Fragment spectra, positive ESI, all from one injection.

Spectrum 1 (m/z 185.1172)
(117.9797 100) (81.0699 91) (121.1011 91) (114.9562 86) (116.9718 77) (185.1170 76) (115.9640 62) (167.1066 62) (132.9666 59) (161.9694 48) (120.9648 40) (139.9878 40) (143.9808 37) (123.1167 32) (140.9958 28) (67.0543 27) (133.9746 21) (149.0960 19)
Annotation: C10H17O3+; most likely C10H16O3 as [M+H]+. No structure assigned. Some main peaks are unassigned, so the spectrum may be mixed. Observed at 12.1 min.

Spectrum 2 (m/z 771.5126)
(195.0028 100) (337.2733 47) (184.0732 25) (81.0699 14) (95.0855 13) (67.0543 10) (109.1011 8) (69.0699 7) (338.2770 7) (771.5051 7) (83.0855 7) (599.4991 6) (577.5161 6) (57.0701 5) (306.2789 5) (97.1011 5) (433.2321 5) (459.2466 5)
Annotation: C40H77NaO10P+; most likely C40H77O10P as [M+Na]+. No structure assigned. Likely class: Glycerophospholipids. A better scan would help confirm this. (p = 0.85). Observed at 12.1 min.
Peak assignments: 57.0701 C4H9+; 67.0543 C5H7+; 69.0699 C5H9+; 81.0699 C6H9+; 83.0855 C6H11+; 95.0855 C7H11+; 97.1011 C7H13+; 109.1011 C8H13+; 184.0732 C9H12O4+•; 195.0028 C3H9NaO6P+; 337.2733 C21H37O3+; 433.2321 C19H39NaO7P+; 459.2466 C21H41NaO7P+; 577.5161 C35H70NaO4+; 599.4991 C37H68NaO4+

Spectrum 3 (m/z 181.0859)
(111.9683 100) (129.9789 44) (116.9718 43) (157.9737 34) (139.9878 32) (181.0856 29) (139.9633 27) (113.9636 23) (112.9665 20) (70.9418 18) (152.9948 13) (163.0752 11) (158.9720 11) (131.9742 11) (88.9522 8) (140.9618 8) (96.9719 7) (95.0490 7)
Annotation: Ion formula probably C10H13O3+. This ion alone may not settle the call. Some main peaks are unassigned, so the spectrum may be mixed. Observed at 12.4 min.

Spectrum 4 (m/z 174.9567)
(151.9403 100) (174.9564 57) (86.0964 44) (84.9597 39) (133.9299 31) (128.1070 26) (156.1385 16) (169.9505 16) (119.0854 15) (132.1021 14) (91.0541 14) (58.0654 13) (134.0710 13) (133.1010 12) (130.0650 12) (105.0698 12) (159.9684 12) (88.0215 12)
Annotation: Likely inorganic or metal-containing ion. A better scan would help confirm this. (p = 0.78). Observed at 12.2 min.

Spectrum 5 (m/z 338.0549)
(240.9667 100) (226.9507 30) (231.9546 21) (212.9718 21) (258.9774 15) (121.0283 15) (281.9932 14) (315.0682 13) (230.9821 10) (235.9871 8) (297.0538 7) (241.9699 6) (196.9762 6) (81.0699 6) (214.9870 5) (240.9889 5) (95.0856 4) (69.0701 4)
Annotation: Likely inorganic or metal-containing ion. (p = 0.80). Observed at 12.5 min.

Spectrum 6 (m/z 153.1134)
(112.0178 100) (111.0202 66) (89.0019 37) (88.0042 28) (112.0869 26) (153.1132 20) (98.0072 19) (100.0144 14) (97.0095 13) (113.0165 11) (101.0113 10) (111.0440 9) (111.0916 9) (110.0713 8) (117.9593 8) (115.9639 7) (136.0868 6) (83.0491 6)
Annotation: Ion formula C7H13N4+; adduct and structure open. A better scan would help confirm this. Some main peaks are unassigned, so the spectrum may be mixed. Observed at 12.0 min.

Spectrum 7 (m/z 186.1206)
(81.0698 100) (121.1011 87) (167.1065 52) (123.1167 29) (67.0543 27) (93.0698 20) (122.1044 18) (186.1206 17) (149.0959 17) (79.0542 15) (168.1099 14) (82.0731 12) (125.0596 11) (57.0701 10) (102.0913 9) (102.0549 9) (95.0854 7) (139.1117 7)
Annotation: C10H17O3+; most likely C10H16O3 as [M+H]+. No structure assigned. What was isolated is the M+1 isotope of that ion. (p = 0.88). Observed at 12.5 min.

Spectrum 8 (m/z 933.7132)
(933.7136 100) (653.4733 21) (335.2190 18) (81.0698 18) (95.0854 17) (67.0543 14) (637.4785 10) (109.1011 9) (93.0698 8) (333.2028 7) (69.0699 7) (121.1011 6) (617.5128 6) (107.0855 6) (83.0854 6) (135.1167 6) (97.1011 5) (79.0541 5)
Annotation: Ion formula probably C57H98NaO8+. Observed at 12.0 min.
Peak assignments: 67.0543 C5H7+; 69.0699 C5H9+; 79.0541 C6H7+; 81.0698 C6H9+; 83.0854 C6H11+; 93.0698 C7H9+; 95.0854 C7H11+; 97.1011 C7H13+; 107.0855 C8H11+; 109.1011 C8H13+; 135.1167 C10H15+; 333.2028 C18H30NaO4+; 335.2190 C18H32NaO4+; 637.4785 C39H66NaO5+; 653.4733 C39H66NaO6+; 933.7136 precursor

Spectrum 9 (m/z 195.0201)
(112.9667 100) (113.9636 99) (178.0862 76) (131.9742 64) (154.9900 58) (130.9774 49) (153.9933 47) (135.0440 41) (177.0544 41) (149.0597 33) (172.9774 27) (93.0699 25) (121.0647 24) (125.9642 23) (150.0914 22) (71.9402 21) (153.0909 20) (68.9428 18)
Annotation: Likely inorganic or metal-containing ion. A better scan would help confirm this. (p = 0.78). Observed at 12.2 min.

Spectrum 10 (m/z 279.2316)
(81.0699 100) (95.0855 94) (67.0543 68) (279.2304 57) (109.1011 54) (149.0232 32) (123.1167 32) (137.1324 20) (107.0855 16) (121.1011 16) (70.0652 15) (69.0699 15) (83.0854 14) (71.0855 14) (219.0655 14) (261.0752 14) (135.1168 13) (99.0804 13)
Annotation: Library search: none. No formula scored well. Low-mass fragments fit 137.1324 C10H17+, 135.1168 C10H15+, 123.1167 C9H15+, 109.1011 C8H13+, 107.0855 C8H11+, 99.0804 C6H11O+, 95.0855 C7H11+, 83.0854 C6H11+, 81.0699 C6H9+, 71.0855 C5H11+, 70.0652 C4H8N+, 69.0699 C5H9+, 67.0543 C5H7+. Commonly read as 70.0652 (proline immonium), though other structures fit. Observed at 12.3 min.

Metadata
Sample origin: Alternaria
Mass spectrometer: Q Exactive
Preparation in this study: 3 weeks solid Cheerios culture, ethyl acetate extraction, resuspended in 9:1 methanol-water with sulfadimethoxine; Vanquish C18 (Kinetex) reverse phase, Q Exactive Plus, positive ESI.
Sample: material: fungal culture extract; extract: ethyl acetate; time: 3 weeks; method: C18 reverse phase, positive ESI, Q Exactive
Title: Chemical and Genetic Fungal Diversity
Keywords: LCMS, ALTERNARIA
